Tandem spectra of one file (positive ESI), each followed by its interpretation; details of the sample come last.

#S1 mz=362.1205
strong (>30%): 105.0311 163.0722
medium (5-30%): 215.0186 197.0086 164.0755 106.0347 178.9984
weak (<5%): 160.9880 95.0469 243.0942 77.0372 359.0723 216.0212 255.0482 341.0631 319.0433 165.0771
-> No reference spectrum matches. Tentative formulas, best first: C14H24N3O4S2+ (87% of fragment height). Elutes at 6.7 min.

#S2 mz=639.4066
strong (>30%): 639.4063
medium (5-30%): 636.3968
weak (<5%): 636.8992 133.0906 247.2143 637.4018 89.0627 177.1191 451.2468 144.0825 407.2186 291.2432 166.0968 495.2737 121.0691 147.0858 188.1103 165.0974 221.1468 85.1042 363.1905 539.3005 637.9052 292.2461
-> Ion formula C33H60NaO10+; adduct and structure open. This ion alone may not settle the call. Elutes at 7.0 min.

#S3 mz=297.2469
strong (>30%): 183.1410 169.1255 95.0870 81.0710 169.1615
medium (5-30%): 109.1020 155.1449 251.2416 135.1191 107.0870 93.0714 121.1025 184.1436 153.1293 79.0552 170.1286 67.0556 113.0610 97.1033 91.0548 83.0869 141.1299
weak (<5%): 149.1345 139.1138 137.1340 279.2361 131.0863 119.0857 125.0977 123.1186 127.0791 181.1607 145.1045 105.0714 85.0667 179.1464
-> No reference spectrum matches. Formula: undetermined. Losses from the precursor: CH2O2 to 251.2416. Small ions: 155.1449 C10H19O+, 153.1293 C10H17O+, 121.1025 C9H13+, 107.0870 C8H11+, 95.0870 C7H11+, 93.0714 C7H9+, 91.0548 C7H7+, 83.0869 C6H11+, 81.0710 C6H9+, 79.0552 C6H7+, 67.0556 C5H7+. Elutes at 7.0 min.

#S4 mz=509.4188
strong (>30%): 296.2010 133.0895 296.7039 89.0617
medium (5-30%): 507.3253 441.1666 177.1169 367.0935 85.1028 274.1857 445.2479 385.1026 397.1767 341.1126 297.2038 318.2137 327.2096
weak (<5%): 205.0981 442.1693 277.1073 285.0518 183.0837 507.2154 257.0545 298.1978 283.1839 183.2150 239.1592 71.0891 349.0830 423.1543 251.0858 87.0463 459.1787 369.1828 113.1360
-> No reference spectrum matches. Formula: undetermined. Small ions: 89.0617 C4H9O2+, 85.1028 C6H13+. Elutes at 7.5 min.

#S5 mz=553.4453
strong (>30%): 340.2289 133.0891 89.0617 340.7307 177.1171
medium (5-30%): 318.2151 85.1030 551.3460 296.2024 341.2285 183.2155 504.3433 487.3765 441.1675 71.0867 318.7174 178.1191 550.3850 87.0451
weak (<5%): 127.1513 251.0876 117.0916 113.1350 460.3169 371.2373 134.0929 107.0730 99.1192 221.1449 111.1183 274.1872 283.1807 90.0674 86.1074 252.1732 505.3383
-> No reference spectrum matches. Formula: undetermined. Small ions: 89.0617 C4H9O2+, 87.0451 C4H7O2+, 85.1030 C6H13+, 71.0867 C5H11+. Elutes at 7.5 min.

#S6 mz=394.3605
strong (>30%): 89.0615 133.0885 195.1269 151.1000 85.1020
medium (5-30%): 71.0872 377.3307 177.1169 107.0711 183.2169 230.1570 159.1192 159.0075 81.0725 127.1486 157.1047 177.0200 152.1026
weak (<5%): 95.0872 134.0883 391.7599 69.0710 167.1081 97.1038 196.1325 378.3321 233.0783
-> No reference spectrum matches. Formula: undetermined. Losses from the precursor: NH3 to 377.3307. Small ions: 127.1486 C9H19+, 89.0615 C4H9O2+, 85.1020 C6H13+, 71.0872 C5H11+. Elutes at 7.5 min.

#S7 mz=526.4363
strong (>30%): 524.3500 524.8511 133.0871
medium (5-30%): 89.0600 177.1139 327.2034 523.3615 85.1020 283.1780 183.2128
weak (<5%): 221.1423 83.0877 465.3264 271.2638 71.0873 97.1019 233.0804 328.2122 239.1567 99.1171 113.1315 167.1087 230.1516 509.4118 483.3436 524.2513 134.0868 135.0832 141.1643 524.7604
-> Ion formula C27H60NO8+; adduct and structure open. This scan alone may not settle the call. Elutes at 7.8 min.

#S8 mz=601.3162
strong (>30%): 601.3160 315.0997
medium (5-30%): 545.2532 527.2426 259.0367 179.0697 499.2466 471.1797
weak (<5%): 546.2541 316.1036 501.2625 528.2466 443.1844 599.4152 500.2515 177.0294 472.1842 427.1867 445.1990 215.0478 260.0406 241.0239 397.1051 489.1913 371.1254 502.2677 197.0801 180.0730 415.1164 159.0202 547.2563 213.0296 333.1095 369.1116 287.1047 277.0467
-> Likely formula C28H51O10P ([M+Na]+, ion C28H51NaO10P+). This scan alone may not settle the call. Confidence 0.77. Elutes at 8.2 min.
Assigned peaks: m/z 427.1867 C19H33NaO7P+ loss of C9H18O3 | m/z 471.1797 C20H33NaO9P+ loss of C8H18O | m/z 527.2426 C24H41NaO9P+ loss of C4H10O | m/z 545.2532 C24H43NaO10P+ loss of C4H8 | m/z 601.3160 precursor

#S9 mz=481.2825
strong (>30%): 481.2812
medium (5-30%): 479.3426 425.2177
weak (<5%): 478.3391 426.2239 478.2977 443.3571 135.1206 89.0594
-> Best ion formula, uncertain: C32H37N2O2+. This scan alone may not settle the call. Elutes at 8.2 min.

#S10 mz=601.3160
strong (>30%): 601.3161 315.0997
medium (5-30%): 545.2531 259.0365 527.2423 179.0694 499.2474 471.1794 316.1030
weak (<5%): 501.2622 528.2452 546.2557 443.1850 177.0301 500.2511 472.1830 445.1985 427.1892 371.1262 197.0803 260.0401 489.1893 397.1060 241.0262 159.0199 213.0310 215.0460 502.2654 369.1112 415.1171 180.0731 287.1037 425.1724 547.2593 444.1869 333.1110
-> Likely formula C28H51O10P ([M+Na]+, ion C28H51NaO10P+). This scan alone may not settle the call. Confidence 0.71. Elutes at 8.2 min.
Assigned peaks: m/z 471.1794 C20H33NaO9P+ loss of C8H18O | m/z 527.2423 C24H41NaO9P+ loss of C4H10O | m/z 545.2531 C24H43NaO10P+ loss of C4H8 | m/z 601.3161 precursor

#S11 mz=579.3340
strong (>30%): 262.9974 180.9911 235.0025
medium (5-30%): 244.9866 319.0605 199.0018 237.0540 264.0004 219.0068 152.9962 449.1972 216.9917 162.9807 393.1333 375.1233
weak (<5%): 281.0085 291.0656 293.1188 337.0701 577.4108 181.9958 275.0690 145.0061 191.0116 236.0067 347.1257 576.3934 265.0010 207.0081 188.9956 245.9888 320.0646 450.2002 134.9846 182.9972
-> Best ion formula, uncertain: C28H52O10P+. This ion alone may not settle the call. Elutes at 8.2 min.

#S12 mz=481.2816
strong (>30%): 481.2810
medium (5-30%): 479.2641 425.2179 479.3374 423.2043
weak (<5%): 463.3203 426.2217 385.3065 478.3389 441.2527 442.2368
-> Best ion formula, uncertain: C32H37N2O2+. This scan alone may not settle the call. Elutes at 8.2 min.

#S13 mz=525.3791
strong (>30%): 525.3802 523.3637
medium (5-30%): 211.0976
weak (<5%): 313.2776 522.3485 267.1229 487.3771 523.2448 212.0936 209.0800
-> Likely formula C28H54O7 ([M+Na]+, ion C28H54NaO7+). Elutes at 8.5 min.

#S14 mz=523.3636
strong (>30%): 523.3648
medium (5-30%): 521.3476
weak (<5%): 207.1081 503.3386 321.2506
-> Best ion formula, uncertain: C28H52NaO7+. This scan alone may not settle the call. Elutes at 8.6 min.

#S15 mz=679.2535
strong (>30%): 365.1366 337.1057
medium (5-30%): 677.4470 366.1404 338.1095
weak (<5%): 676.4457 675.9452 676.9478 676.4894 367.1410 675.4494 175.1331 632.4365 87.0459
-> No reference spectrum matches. Tentative formulas, best first: C40H39O10+ (65% of fragment height); C33H43O15+ (65% of fragment height). Elutes at 9.1 min.

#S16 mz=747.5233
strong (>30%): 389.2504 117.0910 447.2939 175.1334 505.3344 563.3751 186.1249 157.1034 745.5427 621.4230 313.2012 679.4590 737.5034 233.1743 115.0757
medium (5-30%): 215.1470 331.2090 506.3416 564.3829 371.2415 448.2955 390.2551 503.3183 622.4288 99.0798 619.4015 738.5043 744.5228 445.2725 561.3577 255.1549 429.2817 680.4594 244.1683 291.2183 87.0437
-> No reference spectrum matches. Formula: undetermined. Losses from the precursor: C5H8 to 679.4590. Small ions: 87.0437 C4H7O2+. Elutes at 9.3 min.

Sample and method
Organism: Homo sapiens
Instrument: impact
Method: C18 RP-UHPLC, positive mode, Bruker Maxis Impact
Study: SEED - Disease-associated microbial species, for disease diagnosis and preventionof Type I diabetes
Tags: SEED Grants, GNPS, Metabolomics, Type 1 Diabetes
